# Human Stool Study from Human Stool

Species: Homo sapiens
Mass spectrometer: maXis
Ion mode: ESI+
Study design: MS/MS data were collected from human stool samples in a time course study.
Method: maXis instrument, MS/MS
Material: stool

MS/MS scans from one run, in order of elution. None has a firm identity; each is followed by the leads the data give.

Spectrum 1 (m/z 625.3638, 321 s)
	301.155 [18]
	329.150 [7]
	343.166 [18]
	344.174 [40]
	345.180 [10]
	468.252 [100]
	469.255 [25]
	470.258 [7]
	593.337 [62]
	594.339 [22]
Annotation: Likely formula C34H48N4O7 ([M+H]+, ion C34H49N4O7+). This scan alone may not settle the call.
Peak formulas, by exact mass: 593.337 = C33H45N4O6+

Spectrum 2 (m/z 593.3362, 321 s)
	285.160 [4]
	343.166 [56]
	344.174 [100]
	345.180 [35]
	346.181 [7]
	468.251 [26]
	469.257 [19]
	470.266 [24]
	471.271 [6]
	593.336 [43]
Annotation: Likely formula C33H44N4O6 ([M+H]+, ion C33H45N4O6+). Likely class: Tetrapyrroles and derivatives. This scan alone may not settle the call.
Candidates for C33H44N4O6 [M+H]+, with the chance of each: CCC1=C(C)C(=O)NC1CC1=NC(=Cc2[nH]c(CC3NC(=O)C(CC)C3C)c(C)c2CCC(=O)O)C(CCC(=O)O)=C1C (in silico) 10%; CCC=C(C)C(Cc1[nH]c(C=C2N=C(CC3NC(=O)C(C)=C3CC)C(C)=C2CCC(=O)O)c(CCC(=O)O)c1C)NC=O 3%; other 87%
Peak formulas, by exact mass: 285.160 = C17H21N2O2+; 344.174 = C22H22N3O+; 469.257 = C28H37O6+; 593.336 = precursor

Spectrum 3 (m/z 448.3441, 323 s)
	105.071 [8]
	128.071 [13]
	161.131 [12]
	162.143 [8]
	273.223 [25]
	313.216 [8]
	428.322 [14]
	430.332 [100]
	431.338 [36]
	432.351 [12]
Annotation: Tentative composition C27H46NO4+.
Peak formulas, by exact mass: 105.071 = C8H9+; 128.071 = C6H10NO2+; 161.131 = C12H17+; 273.223 = C19H29O+; 430.332 = C27H44NO3+

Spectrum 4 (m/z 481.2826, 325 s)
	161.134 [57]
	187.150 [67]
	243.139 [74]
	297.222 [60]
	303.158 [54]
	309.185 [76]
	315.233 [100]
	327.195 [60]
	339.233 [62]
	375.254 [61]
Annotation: Tentative composition C26H41O8+.
Peak formulas, by exact mass: 161.134 = C12H17+; 187.150 = C14H19+; 243.139 = C16H19O2+; 297.222 = C21H29O+; 303.158 = C18H23O4+; 315.233 = C21H31O2+; 339.233 = C23H31O2+; 375.254 = C23H35O4+

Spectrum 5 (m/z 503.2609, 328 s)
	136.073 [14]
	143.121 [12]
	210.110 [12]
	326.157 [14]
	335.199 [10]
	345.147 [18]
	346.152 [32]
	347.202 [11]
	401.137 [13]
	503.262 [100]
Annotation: Tentative composition C26H40NaO8+. Another ion of the same compound would help confirm this.

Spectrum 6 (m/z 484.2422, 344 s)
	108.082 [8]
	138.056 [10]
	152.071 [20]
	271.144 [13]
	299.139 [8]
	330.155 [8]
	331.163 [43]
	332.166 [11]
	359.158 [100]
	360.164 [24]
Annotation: Composition C26H34N3O6+; not identified further. Likely class: Tetrapyrroles and derivatives. This scan alone may not settle the call.
Peak formulas, by exact mass: 108.082 = C7H10N+; 138.056 = C7H8NO2+; 152.071 = C8H10NO2+; 271.144 = C16H19N2O2+; 299.139 = C17H19N2O3+; 331.163 = C18H23N2O4+; 359.158 = C19H23N2O5+

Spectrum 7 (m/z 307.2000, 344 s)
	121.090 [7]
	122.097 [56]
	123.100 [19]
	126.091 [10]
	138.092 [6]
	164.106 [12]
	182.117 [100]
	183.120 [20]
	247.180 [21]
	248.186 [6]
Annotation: Tentative composition C17H27N2O3+.
Peak formulas, by exact mass: 122.097 = C8H12N+; 126.091 = C7H12NO+; 138.092 = C8H12NO+; 164.106 = C10H14NO+; 182.117 = C10H16NO2+; 247.180 = C15H23N2O+

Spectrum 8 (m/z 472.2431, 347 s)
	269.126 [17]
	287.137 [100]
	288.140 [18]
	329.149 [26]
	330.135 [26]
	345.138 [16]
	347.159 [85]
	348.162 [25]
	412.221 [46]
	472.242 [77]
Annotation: Likely formula C25H33N3O6 ([M+H]+, ion C25H34N3O6+).
Peak formulas, by exact mass: 329.149 = C18H21N2O4+; 330.135 = C18H20NO5+; 347.159 = C18H23N2O5+; 412.221 = C23H30N3O4+; 472.242 = precursor

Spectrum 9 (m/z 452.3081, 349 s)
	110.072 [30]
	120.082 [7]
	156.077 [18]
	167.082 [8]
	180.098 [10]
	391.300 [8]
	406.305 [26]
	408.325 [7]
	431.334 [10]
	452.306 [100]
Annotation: Likely formula C24H41N3O5 ([M+H]+, ion C24H42N3O5+). This scan alone may not settle the call.
Candidates for C24H41N3O5 [M+H]+, with the chance of each: O=C(O)CCCCCCCCCCCCCCCCC(=O)NC(Cc1cnc[nH]1)C(=O)O (in silico) 10%; O=C(CCCCCCCC1OC1CCCCCCCCO)NC(Cc1cnc[nH]1)C(=O)O (in silico) 3%; other 87%
Peak formulas, by exact mass: 110.072 = C5H8N3+; 120.082 = C8H10N+; 156.077 = C6H10N3O2+; 167.082 = C8H11N2O2+; 180.098 = C5H14N3O4+; 391.300 = C23H39N2O3+; 406.305 = C23H40N3O3+; 408.325 = C23H42N3O3+

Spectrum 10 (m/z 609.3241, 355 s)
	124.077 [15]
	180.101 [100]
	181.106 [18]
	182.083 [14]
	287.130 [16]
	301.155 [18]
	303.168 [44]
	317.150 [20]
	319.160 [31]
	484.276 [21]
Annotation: Likely formula C33H44N4O7 ([M+H]+, ion C33H45N4O7+). This scan alone may not settle the call.
Candidates for C33H44N4O7 [M+H]+, with the chance of each: CCC1=C(C)C(Cc2[nH]c(Cc3[nH]c(CC4NC(=O)C(C)=C4CCO)c(C)c3CCC(=O)O)c(CCC(=O)O)c2C)NC1=O 22%; CC=C1C(=O)NC(Cc2[nH]c(Cc3[nH]c(=CC4NC(=O)C(C)C4CC)c(=CO)c3CCC(=O)O)c(CCC(=O)O)c2C)C1C 3%; CCC1C(=O)NC(Cc2[nH]c(Cc3[nH]c(C=C4NC(=O)C(C)C4CC)c(C)c3CCC(=O)O)c(CCC(=O)O)c2C)C1=CO 3%; other 72%
Peak formulas, by exact mass: 124.077 = C7H10NO+; 180.101 = C10H14NO2+; 182.083 = C9H12NO3+; 301.155 = C17H21N2O3+; 317.150 = C17H21N2O4+; 319.160 = C12H23N4O6+; 484.276 = C27H38N3O5+

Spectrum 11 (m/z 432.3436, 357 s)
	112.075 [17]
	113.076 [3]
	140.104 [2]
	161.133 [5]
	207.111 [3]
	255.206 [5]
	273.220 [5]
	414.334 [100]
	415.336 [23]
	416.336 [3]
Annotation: Composition C27H46NO3+; not identified further. This scan alone may not settle the call.
Peak formulas, by exact mass: 112.075 = C6H10NO+; 161.133 = C12H17+; 273.220 = C19H29O+; 414.334 = C27H44NO2+

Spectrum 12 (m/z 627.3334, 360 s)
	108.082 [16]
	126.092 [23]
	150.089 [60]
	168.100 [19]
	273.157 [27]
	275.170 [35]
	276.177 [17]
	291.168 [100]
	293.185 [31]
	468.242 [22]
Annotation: Likely formula C33H46N4O8 ([M+H]+, ion C33H47N4O8+). This scan alone may not settle the call.
Peak formulas, by exact mass: 108.082 = C7H10N+; 126.092 = C7H12NO+; 275.170 = C11H23N4O4+; 276.177 = C20H22N+; 468.242 = C27H34NO6+

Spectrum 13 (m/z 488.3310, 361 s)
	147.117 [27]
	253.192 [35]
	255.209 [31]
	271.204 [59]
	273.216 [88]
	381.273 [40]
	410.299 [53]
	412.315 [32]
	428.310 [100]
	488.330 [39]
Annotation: Tentative composition C29H46NO5+. This scan alone may not settle the call. Much of the strong signal is not assigned to this ion.

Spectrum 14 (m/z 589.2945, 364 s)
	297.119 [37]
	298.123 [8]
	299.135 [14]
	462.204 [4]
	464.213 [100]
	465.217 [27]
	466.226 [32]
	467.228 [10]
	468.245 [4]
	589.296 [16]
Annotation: Likely formula C33H40N4O6 ([M+H]+, ion C33H41N4O6+). Likely class: Tetrapyrroles and derivatives.
Candidates for C33H40N4O6 [M+H]+, with the chance of each: CCC1=C(C)C(C=c2[nH]c(=Cc3[nH]c(CC4NC(=O)C(C)=C4CC)c(C)c3CCC(=O)O)c(CCC(=O)O)c2C)=NC1=O 44%; other 56%
Peak formulas, by exact mass: 297.119 = C12H17N4O5+; 299.135 = C12H19N4O5+; 464.213 = C26H30N3O5+; 466.226 = C27H32NO6+; 468.245 = C26H34N3O5+; 589.296 = precursor

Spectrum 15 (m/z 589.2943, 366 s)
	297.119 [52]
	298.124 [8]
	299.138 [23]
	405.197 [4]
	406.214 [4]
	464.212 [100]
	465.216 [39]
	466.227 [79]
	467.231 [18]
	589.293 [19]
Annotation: Likely formula C33H40N4O6 ([M+H]+, ion C33H41N4O6+). Likely class: Tetrapyrroles and derivatives.
Candidates for C33H40N4O6 [M+H]+, with the chance of each: CCC1=C(C)C(C=c2[nH]c(=Cc3[nH]c(CC4NC(=O)C(C)=C4CC)c(C)c3CCC(=O)O)c(CCC(=O)O)c2C)=NC1=O 44%; other 56%
Peak formulas, by exact mass: 297.119 = C12H17N4O5+; 405.197 = C23H25N4O3+; 464.212 = C27H30NO6+; 466.227 = C27H32NO6+

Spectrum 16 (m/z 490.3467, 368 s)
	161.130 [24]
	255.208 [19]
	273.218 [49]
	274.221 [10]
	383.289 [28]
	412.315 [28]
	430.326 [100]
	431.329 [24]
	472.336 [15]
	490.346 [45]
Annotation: Tentative composition C29H48NO5+. This scan alone may not settle the call. Much of the strong signal is not assigned to this ion.

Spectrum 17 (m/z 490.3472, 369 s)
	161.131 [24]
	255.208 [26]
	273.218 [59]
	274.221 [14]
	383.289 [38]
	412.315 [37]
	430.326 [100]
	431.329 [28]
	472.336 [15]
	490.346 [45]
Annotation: Tentative composition C29H48NO5+. This scan alone may not settle the call. Much of the strong signal is not assigned to this ion.

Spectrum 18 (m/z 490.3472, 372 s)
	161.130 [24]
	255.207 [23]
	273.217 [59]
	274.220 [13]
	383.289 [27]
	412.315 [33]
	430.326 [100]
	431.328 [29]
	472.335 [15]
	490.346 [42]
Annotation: Tentative composition C29H48NO5+. This scan alone may not settle the call. Much of the strong signal is not assigned to this ion.

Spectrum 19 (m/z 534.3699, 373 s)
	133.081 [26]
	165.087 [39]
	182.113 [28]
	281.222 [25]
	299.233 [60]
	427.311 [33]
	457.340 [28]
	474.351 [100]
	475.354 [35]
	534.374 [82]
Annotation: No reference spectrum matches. No confident formula. Mass differences fit C2H4O2 to 474.351.

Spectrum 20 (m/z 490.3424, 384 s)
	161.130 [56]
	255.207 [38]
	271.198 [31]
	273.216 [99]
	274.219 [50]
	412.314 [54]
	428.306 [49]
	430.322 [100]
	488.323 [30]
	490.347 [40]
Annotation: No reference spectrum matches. No confident formula. Mass differences fit C2H4O2 to 430.322.

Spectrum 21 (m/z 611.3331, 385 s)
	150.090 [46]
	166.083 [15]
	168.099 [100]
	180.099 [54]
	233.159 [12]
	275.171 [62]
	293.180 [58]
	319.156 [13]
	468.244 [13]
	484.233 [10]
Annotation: Tentative composition C28H47N6O9+. The call may need more than this one scan.
Peak formulas, by exact mass: 166.083 = C4H12N3O4+; 168.099 = C4H14N3O4+; 180.099 = C5H14N3O4+; 233.159 = C9H21N4O3+; 275.171 = C11H23N4O4+; 293.180 = C11H25N4O5+

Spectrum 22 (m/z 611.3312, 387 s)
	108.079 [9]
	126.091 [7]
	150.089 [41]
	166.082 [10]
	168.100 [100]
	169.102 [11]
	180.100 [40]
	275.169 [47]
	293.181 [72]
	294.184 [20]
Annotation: Tentative composition C33H45N4O7+. What was isolated is the M+2 isotope of that ion.

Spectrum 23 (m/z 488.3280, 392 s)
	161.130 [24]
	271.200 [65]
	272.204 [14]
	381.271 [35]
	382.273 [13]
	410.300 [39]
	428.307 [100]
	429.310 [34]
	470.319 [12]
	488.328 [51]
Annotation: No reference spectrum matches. No confident formula. Mass differences fit H2O to 470.319, C2H4O2 to 428.307.

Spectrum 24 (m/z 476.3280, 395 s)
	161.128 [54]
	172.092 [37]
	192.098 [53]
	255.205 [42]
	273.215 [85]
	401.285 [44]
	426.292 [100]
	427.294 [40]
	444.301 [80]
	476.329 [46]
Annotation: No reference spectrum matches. No confident formula. Mass differences fit CH4O to 444.301.

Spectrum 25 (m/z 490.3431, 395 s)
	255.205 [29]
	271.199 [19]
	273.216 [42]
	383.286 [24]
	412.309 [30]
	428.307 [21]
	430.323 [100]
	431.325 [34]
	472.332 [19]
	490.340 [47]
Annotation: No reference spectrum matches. No confident formula. Mass differences fit H2O to 472.332, C2H4O2 to 430.323.

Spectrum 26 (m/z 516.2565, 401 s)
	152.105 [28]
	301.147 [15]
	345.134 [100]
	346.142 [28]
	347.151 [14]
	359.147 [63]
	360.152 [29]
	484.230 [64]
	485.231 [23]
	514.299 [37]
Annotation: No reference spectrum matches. No confident formula. Mass differences fit CH4O to 484.230.

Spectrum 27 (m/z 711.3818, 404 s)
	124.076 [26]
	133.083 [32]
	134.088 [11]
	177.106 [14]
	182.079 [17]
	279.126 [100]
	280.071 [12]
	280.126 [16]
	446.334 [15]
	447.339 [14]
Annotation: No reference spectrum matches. No confident formula.

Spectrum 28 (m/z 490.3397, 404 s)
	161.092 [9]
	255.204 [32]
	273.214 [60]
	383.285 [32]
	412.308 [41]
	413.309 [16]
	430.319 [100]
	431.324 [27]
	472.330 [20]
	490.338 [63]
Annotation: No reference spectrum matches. No confident formula. Mass differences fit H2O to 472.330, C2H4O2 to 430.319.

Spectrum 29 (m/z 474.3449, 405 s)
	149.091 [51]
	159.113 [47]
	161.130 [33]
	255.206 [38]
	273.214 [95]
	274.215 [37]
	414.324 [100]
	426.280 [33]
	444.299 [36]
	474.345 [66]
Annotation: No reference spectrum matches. No confident formula. Mass differences fit C2H4O2 to 414.324.

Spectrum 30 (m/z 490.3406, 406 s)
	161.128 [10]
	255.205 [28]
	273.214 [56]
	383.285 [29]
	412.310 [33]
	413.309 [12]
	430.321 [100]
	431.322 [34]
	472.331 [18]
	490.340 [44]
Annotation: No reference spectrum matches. No confident formula. Mass differences fit H2O to 472.331, C2H4O2 to 430.321.

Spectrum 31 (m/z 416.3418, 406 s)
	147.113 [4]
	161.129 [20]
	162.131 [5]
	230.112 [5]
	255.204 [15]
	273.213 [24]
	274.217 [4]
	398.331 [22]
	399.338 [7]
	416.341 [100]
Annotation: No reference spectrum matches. No confident formula. Mass differences fit H2O to 398.331.

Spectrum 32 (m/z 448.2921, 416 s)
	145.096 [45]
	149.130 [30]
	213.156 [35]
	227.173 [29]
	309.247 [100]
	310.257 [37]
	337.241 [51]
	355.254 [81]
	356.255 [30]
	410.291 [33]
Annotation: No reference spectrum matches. No confident formula.

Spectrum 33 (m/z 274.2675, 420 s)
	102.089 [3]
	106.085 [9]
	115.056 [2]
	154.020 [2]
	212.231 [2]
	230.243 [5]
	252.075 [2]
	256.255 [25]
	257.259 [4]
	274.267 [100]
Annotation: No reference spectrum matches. No confident formula. Mass differences fit H2O to 256.255.

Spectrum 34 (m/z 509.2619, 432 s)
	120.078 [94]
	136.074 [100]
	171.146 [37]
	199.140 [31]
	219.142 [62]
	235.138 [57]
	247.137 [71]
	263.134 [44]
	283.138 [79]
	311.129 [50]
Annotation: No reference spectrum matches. No confident formula.
